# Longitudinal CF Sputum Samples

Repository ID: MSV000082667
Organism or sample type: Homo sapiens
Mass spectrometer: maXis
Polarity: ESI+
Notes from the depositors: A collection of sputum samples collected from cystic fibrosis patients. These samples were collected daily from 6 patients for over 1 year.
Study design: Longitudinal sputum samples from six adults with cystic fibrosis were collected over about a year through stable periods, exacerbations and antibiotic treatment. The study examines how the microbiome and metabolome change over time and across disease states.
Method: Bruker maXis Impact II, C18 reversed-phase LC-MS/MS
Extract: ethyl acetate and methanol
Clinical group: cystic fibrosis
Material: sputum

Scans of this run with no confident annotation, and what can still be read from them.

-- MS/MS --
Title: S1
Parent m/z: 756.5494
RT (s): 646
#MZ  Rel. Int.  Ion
146.9827  10.7
184.0726  100.0  C5H15NO4P+
185.0736  4.5
337.2752  7.4  C21H37O3+
339.2867  6.1
363.2903  3.7
571.4571  4.0
573.4771  5.3
613.5492  4.3
695.4521  5.1
697.4675  7.3
754.5304  10.3
756.5526  7.6  C42H79NO8P+ (precursor)
ID: C42H79NO8P+; most likely C42H78NO8P as [M+H]+. No structure assigned. (p = 0.83)

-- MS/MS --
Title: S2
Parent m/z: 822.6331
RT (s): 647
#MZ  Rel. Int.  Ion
146.9838  10.4  C4H4O4P+
184.0734  100.0  C5H15NO4P+
185.0738  10.9
245.9279  6.5
247.2058  6.9  C17H27O+
293.1432  6.5
305.9774  5.0
357.2364  5.2
361.2726  6.5  C23H37O3+
430.3740  6.7
476.1449  6.8
521.3492  5.3
639.5134  6.2  C38H72O5P+
639.5536  5.6
653.5386  6.0
759.5015  11.8
818.6304  7.6
822.6296  22.0  C48H89NO7P+ (precursor)
ID: C48H89NO7P+; most likely C48H88NO7P as [M+H]+. No structure assigned. (p = 0.89)

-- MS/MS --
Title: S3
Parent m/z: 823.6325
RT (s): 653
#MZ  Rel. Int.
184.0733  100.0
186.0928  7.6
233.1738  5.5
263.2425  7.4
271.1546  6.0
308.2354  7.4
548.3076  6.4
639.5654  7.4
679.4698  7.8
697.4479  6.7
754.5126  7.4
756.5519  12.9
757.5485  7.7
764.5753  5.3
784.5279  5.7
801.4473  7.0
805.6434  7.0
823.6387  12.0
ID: Tentatively the lipid PC O-40:5 (C48H88NO7P, [M+H]+). What was isolated is the M+1 isotope of that ion. (p = 0.57)

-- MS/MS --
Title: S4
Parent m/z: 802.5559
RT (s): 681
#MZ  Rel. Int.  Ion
125.0026  6.3
146.9893  10.5
164.0143  6.9
184.0732  40.6  C5H15NO4P+
186.0813  8.1
203.0488  8.9
245.2275  6.7  C18H29+
266.2832  6.3  C18H36N+
385.2594  7.5  C21H37O6+
521.3016  18.1
575.5172  9.0
601.5112  7.3
623.5099  12.0
625.5204  7.9
661.6067  8.5
747.4756  8.3
747.5533  7.5  C41H80O9P+ (C2HNO lost)
802.5546  100.0  C43H81NO10P+ (precursor)
ID: Best ion formula, uncertain: C43H81NO10P+.

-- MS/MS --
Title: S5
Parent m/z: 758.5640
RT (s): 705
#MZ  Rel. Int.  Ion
184.0725  100.0  C5H15NO4P+
185.0739  13.9
573.4804  5.8
697.4618  4.9
ID: Probably PC 34:2, C42H80NO8P, as [M+H]+. (p = 0.81)

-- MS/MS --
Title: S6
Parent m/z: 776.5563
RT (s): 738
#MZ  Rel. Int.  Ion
87.0836  10.4
95.0904  9.4
164.0132  9.8
165.0927  9.1
178.1702  9.0
184.0755  100.0  C12H10NO+
185.0788  13.5
237.1079  10.4
279.2679  9.4  C19H35O+
548.3603  11.1
571.4747  8.9  C37H63O4+
575.4893  12.1
597.5046  11.9
651.5231  10.8
733.5121  18.6
735.5307  10.2  C43H76O7P+ (C2H3N lost)
774.5460  23.4
776.5622  9.3  C45H79NO7P+ (precursor)
ID: Best ion formula, uncertain: C45H79NO7P+.

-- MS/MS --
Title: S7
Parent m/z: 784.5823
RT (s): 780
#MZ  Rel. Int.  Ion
146.9821  34.8
184.0728  100.0  C5H15NO4P+
185.0804  12.1  C9H13O4+
209.1143  5.5
283.2695  6.1
338.2881  6.3
399.1866  6.6
453.2298  5.3
575.5024  7.6  C37H67O4+
599.4931  11.3
600.5026  5.6  C38H66NO4+
723.4986  11.4
723.5395  6.3
725.5404  10.3  C41H76NO7P+•
726.5529  6.4
781.5393  8.2
782.5740  6.8
784.5812  14.6
ID: C44H83NO8P+; most likely C44H82NO8P as [M+H]+. No structure assigned. (p = 0.87)

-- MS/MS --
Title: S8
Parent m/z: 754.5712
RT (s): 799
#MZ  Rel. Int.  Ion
131.0889  5.3
184.0747  100.0  C5H15NO4P+
185.0752  4.4
247.2430  4.8  C18H31+
307.3025  5.1
337.2715  11.8
339.2885  12.1  C21H39O3+
361.2652  5.8
363.2798  10.6
364.2695  4.2
389.3053  13.5  C25H41O3+
390.2775  3.6
390.3101  12.3
574.4797  3.7
611.5460  3.6
613.5526  10.0  C41H73O3+
614.5656  5.8  C37H77NO3P+
752.4941  3.4
ID: Best ion formula, uncertain: C43H81NO7P+. (p = 0.83)

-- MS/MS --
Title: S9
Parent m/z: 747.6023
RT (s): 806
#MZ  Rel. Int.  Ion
86.1021  10.3
159.0812  7.2  C11H11O+
184.0736  100.0  C5H15NO4P+
185.0771  8.9
286.1748  8.5
312.1801  5.8
603.5281  14.9
604.5355  11.8
605.5485  59.5
606.5500  33.0
607.5521  8.2
719.7131  11.2
720.0402  6.1
743.0499  7.3
744.5925  6.6
745.0235  6.4
746.0542  12.3
747.6072  46.3  C41H84N2O7P+ (precursor)
ID: Best ion formula, uncertain: C41H84N2O7P+. This scan alone may not settle the call. (p = 0.75)

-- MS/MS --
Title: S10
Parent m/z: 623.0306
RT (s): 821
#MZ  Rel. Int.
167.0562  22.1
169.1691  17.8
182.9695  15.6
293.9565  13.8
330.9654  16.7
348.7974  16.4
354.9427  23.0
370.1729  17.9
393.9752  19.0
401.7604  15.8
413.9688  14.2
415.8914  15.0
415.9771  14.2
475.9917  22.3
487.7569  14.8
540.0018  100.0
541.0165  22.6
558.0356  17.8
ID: By mass alone: 169.1691 C10H21N2+.
